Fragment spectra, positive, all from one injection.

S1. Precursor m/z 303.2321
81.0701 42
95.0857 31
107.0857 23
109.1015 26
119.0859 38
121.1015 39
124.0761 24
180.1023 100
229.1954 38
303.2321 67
The ion is C20H31O2+. (p = 1.00). Elutes at 274 s.
Annotated peaks: 81.0701 C6H9+; 95.0857 C7H11+; 107.0857 C8H11+; 109.1015 C8H13+; 119.0859 C9H11+; 121.1015 C9H13+; 229.1954 C17H25+ (C3H6O2 lost); 303.2321 C20H31O2+ (precursor)

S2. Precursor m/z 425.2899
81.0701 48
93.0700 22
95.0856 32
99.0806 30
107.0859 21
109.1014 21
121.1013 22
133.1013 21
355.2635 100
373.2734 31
Best ion formula, uncertain: C24H41O6+. Class: Steroids and steroid derivatives. (p = 0.78). Elutes at 273 s.
Annotated peaks: 81.0701 C6H9+; 93.0700 C7H9+; 95.0856 C7H11+; 99.0806 C6H11O+; 107.0859 C8H11+; 109.1014 C8H13+; 121.1013 C9H13+; 133.1013 C10H13+

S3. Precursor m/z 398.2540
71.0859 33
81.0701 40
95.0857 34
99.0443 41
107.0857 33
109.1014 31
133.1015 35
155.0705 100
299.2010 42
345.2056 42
Best ion formula, uncertain: C21H36NO6+. (p = 0.78). Elutes at 274 s.
Annotated peaks: 71.0859 C5H11+; 81.0701 C6H9+; 95.0857 C7H11+; 99.0443 C5H7O2+; 107.0857 C8H11+; 109.1014 C8H13+; 133.1015 C10H13+; 155.0705 C8H11O3+; 299.2010 C20H27O2+ (CH9NO4 lost)

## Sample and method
Organism: Homo sapiens
MS platform: Q Exactive
Preparation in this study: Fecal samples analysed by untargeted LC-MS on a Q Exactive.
Clinical group: inflammatory bowel disease
Material: feces
Study: IBD Stool Samples Metabolomics
Tags: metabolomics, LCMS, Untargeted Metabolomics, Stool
